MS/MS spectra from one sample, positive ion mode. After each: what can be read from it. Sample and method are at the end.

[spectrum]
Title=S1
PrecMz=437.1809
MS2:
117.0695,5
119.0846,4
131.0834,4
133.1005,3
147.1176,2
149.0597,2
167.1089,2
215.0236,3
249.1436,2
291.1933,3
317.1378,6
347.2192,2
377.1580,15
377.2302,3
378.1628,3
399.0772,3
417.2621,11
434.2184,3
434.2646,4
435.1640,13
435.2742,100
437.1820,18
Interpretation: Losses from the precursor: C2H4O2 to 377.1580. Ion formula probably C20H30NaO9+. A better scan would help confirm this. Much of the strong signal is not assigned to this ion. tR 4.7 min.

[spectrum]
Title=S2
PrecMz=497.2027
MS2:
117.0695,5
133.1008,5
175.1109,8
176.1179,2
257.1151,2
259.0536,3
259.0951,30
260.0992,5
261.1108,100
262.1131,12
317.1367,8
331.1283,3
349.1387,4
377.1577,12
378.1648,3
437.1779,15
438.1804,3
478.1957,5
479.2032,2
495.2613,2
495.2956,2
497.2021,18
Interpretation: Losses from the precursor: C2H4O2 to 437.1779. Likely formula C22H34O11 ([M+Na]+, ion C22H34NaO11+). A better scan would help confirm this. (p = 0.91). tR 4.8 min.

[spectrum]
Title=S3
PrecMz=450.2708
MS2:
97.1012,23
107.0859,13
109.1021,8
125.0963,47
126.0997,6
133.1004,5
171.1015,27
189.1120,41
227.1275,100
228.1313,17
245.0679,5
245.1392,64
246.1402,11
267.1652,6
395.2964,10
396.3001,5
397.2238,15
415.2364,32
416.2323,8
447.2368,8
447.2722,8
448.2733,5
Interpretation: Peaks explained: 415.2364 C21H35O8+, 245.1392 C12H21O5+, 227.1275 C12H19O4+, 189.1120 C9H17O4+, 171.1015 C9H15O3+, 125.0963 C8H13O+. Ion formula probably C21H40NO9+. tR 4.9 min.

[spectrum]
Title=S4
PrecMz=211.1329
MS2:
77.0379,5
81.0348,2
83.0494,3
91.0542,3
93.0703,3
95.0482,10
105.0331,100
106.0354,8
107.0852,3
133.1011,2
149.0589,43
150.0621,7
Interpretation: Likely formula C12H18O3 ([M+H]+, ion C12H19O3+). A better scan would help confirm this. (p = 0.78). tR 4.9 min.

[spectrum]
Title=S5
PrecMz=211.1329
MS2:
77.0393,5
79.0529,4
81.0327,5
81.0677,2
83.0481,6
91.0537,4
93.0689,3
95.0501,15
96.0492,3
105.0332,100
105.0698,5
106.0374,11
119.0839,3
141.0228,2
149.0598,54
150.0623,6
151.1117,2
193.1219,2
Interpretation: Likely formula C12H18O3 ([M+H]+, ion C12H19O3+). A better scan would help confirm this. (p = 0.78). tR 5.0 min.

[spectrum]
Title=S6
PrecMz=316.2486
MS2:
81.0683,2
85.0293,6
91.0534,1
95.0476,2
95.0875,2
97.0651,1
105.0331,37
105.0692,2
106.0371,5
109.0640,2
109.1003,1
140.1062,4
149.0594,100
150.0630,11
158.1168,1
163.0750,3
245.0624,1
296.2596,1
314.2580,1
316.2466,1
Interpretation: Fragments: 149.0594 C9H9O2+, 105.0331 C7H5O+, 85.0293 C4H5O2+. Ion formula probably C17H34NO4+. (p = 0.69). tR 5.0 min.

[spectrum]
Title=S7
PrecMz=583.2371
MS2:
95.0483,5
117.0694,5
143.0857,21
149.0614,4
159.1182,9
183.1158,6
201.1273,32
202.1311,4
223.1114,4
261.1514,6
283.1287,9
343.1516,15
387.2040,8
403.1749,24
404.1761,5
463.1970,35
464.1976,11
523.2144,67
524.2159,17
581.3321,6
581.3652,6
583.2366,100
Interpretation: Losses from the precursor: C2H4O2 to 523.2144, C6H12O6 to 403.1749. Peaks explained: 403.1749 C20H28NaO7+, 143.0857 C11H11+. Ion formula probably C26H40NaO13+. (p = 0.58). tR 5.0 min.

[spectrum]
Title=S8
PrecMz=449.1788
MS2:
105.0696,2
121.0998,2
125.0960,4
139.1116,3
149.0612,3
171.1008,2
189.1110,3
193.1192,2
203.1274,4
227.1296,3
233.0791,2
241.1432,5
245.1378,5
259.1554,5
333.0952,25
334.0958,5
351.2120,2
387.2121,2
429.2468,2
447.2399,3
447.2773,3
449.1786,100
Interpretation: Ion formula probably C21H30NaO9+. A better scan would help confirm this. (p = 0.85). tR 5.1 min.

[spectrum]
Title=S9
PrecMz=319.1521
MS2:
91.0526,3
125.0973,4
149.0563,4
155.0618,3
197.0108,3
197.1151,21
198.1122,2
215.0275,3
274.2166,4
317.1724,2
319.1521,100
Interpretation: Likely formula C16H24O5 ([M+Na]+, ion C16H24NaO5+). A better scan would help confirm this. (p = 0.88). tR 5.1 min.
Possible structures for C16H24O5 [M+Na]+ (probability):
2-[2-(2-propoxyethoxy)ethoxy]ethyl benzoate, CCCOCCOCCOCCOC(=O)c1ccccc1 (in silico): 11%
2-[2-(2-propan-2-yloxyethoxy)ethoxy]ethyl benzoate, CC(C)OCCOCCOCCOC(=O)c1ccccc1: 10%
none of these: 79%

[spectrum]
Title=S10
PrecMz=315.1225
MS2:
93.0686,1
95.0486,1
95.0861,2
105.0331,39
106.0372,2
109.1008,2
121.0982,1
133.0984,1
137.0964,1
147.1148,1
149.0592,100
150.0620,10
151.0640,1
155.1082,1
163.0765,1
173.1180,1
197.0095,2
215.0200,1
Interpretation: [M+H]+ of C18H18O5, probably Diethylene glycol dibenzoate, O=C(OCCOCCOC(=O)c1ccccc1)c1ccccc1. A better scan would help confirm this. (p = 0.80). tR 5.2 min.
Possible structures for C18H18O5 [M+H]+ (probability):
Diethylene glycol dibenzoate, O=C(OCCOCCOC(=O)c1ccccc1)c1ccccc1: 80%
none of these: 20%

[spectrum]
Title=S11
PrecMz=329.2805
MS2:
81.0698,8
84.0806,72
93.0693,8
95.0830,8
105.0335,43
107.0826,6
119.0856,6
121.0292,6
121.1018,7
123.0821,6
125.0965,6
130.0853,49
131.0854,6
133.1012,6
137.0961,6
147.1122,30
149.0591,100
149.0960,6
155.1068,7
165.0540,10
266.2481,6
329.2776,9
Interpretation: Peaks explained: 149.0591 C9H9O2+, 130.0853 C6H12NO2+, 84.0806 C5H10N+. Tentatively Lys-C12:0, CCCCCCCCCCCC(=O)NC(CCCCN)C(=O)O or a related isomer (C18H36N2O3, [M+H]+). Likely class: Carboxylic acids and derivatives. (p = 0.56). tR 5.2 min.
Possible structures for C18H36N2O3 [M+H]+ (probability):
Lauroyl Lysine, CCCCCCCCCCCC(=O)NCCCCC(N)C(=O)O: 23%
Lys-C12:0, CCCCCCCCCCCC(=O)NC(CCCCN)C(=O)O: 17%
none of these: 60%

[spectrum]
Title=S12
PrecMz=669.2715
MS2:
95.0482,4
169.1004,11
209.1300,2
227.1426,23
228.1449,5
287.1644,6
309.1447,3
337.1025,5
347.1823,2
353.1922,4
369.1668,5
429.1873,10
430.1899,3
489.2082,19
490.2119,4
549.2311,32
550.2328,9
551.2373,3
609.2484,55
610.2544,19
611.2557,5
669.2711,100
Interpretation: Losses from the precursor: C2H4O2 to 609.2484, C6H12O6 to 489.2082. Ion formula probably C30H46NaO15+. A better scan would help confirm this. (p = 0.71). tR 5.3 min.

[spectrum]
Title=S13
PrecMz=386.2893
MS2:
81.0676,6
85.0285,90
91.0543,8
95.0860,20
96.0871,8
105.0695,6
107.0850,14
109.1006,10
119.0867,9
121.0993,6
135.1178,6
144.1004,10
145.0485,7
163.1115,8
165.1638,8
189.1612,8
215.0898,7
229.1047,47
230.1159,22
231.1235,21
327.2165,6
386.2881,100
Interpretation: Likely formula C21H39NO5 ([M+H]+, ion C21H40NO5+). A better scan would help confirm this. (p = 0.77). tR 5.4 min.

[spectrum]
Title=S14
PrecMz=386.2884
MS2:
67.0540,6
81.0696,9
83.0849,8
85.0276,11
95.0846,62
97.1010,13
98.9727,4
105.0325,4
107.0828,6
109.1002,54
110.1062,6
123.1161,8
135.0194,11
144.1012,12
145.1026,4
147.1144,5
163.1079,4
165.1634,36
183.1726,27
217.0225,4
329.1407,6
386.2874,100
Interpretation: Tentatively the lipid CAR 14:1;O (C21H39NO5, [M+H]+). A better scan would help confirm this. (p = 0.66). tR 5.5 min.

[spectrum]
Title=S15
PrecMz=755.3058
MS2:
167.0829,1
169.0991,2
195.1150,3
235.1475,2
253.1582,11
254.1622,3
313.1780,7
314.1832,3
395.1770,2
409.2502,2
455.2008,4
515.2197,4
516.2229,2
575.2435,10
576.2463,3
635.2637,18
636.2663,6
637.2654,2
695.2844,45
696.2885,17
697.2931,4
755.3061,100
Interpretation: Losses from the precursor: C2H4O2 to 695.2844, C6H12O6 to 575.2435. Main product ions: 575.2435 C28H40NaO11+, 455.2008 C24H32NaO7+. Ion formula probably C34H52NaO17+. (p = 0.67). tR 5.5 min.

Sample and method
Source: Homo sapiens
Acquired on: maXis
Study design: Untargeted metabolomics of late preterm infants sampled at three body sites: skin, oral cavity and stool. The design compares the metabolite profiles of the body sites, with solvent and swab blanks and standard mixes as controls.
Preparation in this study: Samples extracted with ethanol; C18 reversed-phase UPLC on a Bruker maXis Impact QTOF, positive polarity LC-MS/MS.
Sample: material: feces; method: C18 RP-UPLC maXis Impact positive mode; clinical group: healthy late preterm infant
